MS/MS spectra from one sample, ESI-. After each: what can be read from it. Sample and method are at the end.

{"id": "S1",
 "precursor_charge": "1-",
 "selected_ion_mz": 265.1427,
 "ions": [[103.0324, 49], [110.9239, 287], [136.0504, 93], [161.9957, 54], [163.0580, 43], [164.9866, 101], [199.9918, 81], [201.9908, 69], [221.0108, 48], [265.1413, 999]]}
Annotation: Best ion formula, uncertain: C15H21O4-. Eluted at 0.1 min. Collision energy 19.

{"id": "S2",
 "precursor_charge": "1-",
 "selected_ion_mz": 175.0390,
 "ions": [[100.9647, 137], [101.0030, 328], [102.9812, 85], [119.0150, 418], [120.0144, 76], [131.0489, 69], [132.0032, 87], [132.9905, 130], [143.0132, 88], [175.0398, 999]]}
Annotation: Probably not a sample metabolite as such: calcium adduct ion, CaC4H11N2O3-. (p = 0.82). Eluted at 0.2 min. Collision energy 12.

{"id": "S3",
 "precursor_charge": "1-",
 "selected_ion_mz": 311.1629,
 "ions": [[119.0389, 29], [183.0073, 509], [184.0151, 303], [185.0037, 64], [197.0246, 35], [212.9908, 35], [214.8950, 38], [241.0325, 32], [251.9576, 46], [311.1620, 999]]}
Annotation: Ranked ion formulas (unconfirmed): C20H23O3- 0.48. Eluted at 0.2 min. Collision energy 22.

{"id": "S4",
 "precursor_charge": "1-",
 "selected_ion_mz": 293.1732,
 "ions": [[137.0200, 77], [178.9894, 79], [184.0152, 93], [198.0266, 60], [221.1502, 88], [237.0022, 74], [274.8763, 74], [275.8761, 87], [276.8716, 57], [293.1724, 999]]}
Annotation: Best ion formula, uncertain: C17H25O4-. Eluted at 0.2 min. Collision energy 21.

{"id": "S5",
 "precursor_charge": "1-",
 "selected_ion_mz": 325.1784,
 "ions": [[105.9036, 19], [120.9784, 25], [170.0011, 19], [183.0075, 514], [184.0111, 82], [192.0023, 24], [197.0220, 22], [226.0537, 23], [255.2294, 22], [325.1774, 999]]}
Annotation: Probably not a sample metabolite as such: iron adduct ion, FeC12H33N2O4-. (p = 0.54). Eluted at 0.3 min. Collision energy 24.

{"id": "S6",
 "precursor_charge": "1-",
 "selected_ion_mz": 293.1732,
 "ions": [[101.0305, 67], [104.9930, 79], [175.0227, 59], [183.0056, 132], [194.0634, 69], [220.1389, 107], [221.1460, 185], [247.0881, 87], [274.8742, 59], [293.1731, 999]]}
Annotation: Best ion formula, uncertain: C17H25O4-. Eluted at 0.6 min. Collision energy 21.

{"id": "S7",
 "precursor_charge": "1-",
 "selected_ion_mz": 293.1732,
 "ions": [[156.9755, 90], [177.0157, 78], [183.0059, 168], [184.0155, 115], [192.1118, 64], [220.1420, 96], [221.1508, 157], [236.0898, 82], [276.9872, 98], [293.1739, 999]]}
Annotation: Best ion formula, uncertain: C17H25O4-. Eluted at 0.9 min. Collision energy 21.

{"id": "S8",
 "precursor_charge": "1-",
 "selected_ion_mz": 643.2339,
 "ions": [[137.0190, 999, "C2H5N2O5-"], [167.0668, 378, "C4H11N2O5-"], [179.0118, 319], [182.0179, 370], [203.9850, 468], [211.0549, 466, "C5H11N2O7-"], [255.2258, 356], [380.9725, 436], [447.1237, 316], [465.9677, 400]]}
Annotation: Likely Reserpine, COC(=O)C1C2CC3c4[nH]c5cc(OC)ccc5c4CCN3CC2CC(OC(=O)c2cc(OC)c(OC)c(OC)c2)C1OC or a close isomer (C33H40N2O9, [M+Cl]-). This scan alone may not settle the call. (p = 0.79). Eluted at 1.1 min. Collision energy 49.
Possible structures for C33H40N2O9 [M+Cl]- (probability): Reserpine, COC(=O)C1C2CC3c4[nH]c5cc(OC)ccc5c4CCN3CC2CC(OC(=O)c2cc(OC)c(OC)c(OC)c2)C1OC, p=40%; Methoserpidine, COC(=O)C1C2CC3c4[nH]c5ccc(OC)cc5c4CCN3CC2CC(OC(=O)c2cc(OC)c(OC)c(OC)c2)C1OC, p=12%; none of these, p=48%

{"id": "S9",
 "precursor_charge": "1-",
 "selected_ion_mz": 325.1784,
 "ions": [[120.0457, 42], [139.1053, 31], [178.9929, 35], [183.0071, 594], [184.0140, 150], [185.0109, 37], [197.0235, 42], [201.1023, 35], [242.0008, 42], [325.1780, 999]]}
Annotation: Best ion formula, uncertain: C21H25O3-. (p = 0.85). Eluted at 1.1 min. Collision energy 24.
Possible structures for C21H26O3 [M-H]- (probability): Octabenzone, CCCCCCCCOc1ccc(C(=O)c2ccccc2)c(O)c1, p=24%; none of these, p=76%

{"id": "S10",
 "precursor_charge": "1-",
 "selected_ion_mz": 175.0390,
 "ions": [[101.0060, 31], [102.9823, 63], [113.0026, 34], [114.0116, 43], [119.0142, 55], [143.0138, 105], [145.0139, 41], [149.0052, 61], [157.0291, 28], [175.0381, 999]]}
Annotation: Best ion formula, uncertain: C10H7O3-. This scan alone may not settle the call. Eluted at 1.1 min. Collision energy 12.

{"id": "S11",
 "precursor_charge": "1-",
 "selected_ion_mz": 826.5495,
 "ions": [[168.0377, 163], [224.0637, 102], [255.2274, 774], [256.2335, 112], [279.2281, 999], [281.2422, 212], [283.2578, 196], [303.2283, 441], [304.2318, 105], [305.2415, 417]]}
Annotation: Composition C45H81NO10P-; not identified further. Some main peaks are unassigned, so the spectrum may be mixed. Eluted at 1.2 min. Collision energy 64.

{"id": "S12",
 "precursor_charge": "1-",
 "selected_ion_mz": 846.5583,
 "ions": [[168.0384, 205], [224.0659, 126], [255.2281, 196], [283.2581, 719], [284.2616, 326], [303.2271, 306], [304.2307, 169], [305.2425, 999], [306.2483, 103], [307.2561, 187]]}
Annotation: Best ion formula, uncertain: C48H81NO9P-. Eluted at 1.2 min. Collision energy 65.

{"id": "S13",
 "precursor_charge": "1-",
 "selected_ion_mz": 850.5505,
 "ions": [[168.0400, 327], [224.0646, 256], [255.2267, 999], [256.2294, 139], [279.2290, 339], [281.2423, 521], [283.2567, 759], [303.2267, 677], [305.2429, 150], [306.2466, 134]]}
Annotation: Best ion formula, uncertain: C47H81NO10P-. Eluted at 1.2 min. Collision energy 66.

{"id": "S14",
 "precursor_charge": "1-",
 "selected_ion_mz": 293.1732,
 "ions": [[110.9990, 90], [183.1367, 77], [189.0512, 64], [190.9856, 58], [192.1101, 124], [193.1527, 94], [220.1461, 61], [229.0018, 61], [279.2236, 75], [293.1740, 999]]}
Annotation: Best ion formula, uncertain: C17H25O4-. Eluted at 1.4 min. Collision energy 21.

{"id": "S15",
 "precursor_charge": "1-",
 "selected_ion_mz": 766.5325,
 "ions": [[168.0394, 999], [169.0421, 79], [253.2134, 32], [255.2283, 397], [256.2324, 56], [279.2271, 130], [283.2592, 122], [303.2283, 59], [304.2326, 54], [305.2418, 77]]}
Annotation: Best ion formula, uncertain: C43H77NO8P-. This ion alone may not settle the call. Eluted at 1.5 min. Collision energy 59.

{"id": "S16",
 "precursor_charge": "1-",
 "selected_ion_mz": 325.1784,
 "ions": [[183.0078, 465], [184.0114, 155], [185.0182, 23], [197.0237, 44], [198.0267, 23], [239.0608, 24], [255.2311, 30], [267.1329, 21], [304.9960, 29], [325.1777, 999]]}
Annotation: Best ion formula, uncertain: C21H25O3-. (p = 0.78). Eluted at 1.6 min. Collision energy 24.

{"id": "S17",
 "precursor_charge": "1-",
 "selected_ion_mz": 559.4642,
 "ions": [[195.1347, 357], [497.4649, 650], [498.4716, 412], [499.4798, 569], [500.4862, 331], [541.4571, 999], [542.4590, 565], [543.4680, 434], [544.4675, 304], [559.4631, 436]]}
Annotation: Ranked ion formulas (unconfirmed): C31H63N2O6- 0.69. If right, neutral C31H64N2O6, [M-H]-. Assuming C31H63N2O6-: assigned ions: 541.4571 C31H61N2O5-, 497.4649 C30H61N2O3-. Eluted at 1.7 min. Collision energy 42.

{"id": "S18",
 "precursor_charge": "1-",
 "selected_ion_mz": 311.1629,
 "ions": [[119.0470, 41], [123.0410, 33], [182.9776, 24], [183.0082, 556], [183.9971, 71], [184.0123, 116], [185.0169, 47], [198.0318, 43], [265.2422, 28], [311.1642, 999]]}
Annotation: Ranked ion formulas (unconfirmed): C20H23O3- 0.40. Eluted at 1.9 min. Collision energy 22.

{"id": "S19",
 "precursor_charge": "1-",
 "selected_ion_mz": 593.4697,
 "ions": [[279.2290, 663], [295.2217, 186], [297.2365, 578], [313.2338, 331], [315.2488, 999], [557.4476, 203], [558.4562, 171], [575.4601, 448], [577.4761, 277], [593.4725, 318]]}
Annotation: Losses from the precursor: H2O to 575.4601, 2 H2O to 557.4476. Eluted at 2.0 min. Collision energy 45.

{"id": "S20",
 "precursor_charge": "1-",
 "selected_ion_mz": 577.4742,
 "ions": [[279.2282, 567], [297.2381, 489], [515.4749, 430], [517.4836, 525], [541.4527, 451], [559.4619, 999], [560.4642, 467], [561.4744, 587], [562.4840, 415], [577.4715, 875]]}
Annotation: Losses from the precursor: H2O to 559.4619, 2 H2O to 541.4527. Eluted at 2.0 min. Collision energy 44.

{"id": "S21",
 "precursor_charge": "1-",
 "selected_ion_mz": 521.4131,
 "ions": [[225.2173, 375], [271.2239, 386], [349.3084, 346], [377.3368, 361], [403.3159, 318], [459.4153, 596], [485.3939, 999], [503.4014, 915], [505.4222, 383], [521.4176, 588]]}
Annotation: Losses from the precursor: H2O to 503.4014, 2 H2O to 485.3939. Ranked ion formulas (unconfirmed): C27H57N2O7- 0.39. Eluted at 2.1 min. Collision energy 39.

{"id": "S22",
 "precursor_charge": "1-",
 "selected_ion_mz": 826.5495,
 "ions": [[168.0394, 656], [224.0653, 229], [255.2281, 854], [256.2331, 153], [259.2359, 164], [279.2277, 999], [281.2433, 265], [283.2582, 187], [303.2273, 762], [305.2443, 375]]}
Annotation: Composition C45H81NO10P-; not identified further. Eluted at 2.2 min. Collision energy 64.

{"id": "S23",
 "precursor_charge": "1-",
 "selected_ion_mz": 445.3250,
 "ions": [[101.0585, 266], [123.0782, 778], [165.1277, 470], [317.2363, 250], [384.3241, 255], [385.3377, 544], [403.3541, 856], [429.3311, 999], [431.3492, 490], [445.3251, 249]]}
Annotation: By mass alone: 165.1277 C11H17O-. Eluted at 2.2 min. Collision energy 33.

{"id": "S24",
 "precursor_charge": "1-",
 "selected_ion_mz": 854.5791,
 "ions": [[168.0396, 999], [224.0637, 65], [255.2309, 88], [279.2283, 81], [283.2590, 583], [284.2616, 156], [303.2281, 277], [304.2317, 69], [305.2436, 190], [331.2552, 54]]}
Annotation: Best ion formula, uncertain: C47H85NO10P-. Eluted at 2.2 min. Collision energy 65.9.

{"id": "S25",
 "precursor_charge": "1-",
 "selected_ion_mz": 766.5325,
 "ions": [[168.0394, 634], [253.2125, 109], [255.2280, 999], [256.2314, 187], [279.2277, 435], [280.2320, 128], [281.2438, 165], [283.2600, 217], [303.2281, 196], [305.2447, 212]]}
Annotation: Best ion formula, uncertain: C43H77NO8P-. This ion alone may not settle the call. Some main peaks are unassigned, so the spectrum may be mixed. Eluted at 2.3 min. Collision energy 59.

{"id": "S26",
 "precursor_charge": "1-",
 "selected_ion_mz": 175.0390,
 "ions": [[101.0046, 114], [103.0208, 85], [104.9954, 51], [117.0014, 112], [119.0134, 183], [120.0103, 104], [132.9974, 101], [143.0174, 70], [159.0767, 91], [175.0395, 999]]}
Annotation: Best ion formula, uncertain: C10H7O3-. Eluted at 2.3 min. Collision energy 12.

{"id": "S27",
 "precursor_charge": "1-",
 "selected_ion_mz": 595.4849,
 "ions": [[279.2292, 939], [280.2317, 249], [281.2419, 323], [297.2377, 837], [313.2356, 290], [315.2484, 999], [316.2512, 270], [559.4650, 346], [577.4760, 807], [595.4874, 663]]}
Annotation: The ion at 297.2377 would be the monomer if this is a proton-bound dimer. Losses from the precursor: H2O to 577.4760, 2 H2O to 559.4650. Eluted at 2.4 min. Collision energy 45.

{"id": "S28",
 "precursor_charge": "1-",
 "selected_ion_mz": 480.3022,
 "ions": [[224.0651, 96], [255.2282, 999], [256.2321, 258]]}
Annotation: Composition C30H43NO2P-; not identified further. May be an in-source fragment. Some main peaks are unassigned, so the spectrum may be mixed. Eluted at 2.5 min. Collision energy 36.

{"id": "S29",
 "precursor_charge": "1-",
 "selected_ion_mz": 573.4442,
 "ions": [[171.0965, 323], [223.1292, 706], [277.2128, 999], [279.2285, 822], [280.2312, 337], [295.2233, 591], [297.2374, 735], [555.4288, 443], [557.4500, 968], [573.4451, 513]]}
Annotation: No confident match or formula. Eluted at 2.5 min. Collision energy 43.

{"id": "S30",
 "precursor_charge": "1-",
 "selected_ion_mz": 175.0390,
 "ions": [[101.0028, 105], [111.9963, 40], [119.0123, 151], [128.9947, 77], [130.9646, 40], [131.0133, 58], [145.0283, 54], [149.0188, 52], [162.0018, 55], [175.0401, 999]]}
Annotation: Best ion formula, uncertain: C10H7O3-. Eluted at 2.7 min. Collision energy 12.

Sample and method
Species: Homo sapiens
Acquired on: Agilent 6550 QTOF
Sample metadata: material: follicular fluid; method: HILIC negative mode; fertility status: Control; sample source: Follicular fluid
Project: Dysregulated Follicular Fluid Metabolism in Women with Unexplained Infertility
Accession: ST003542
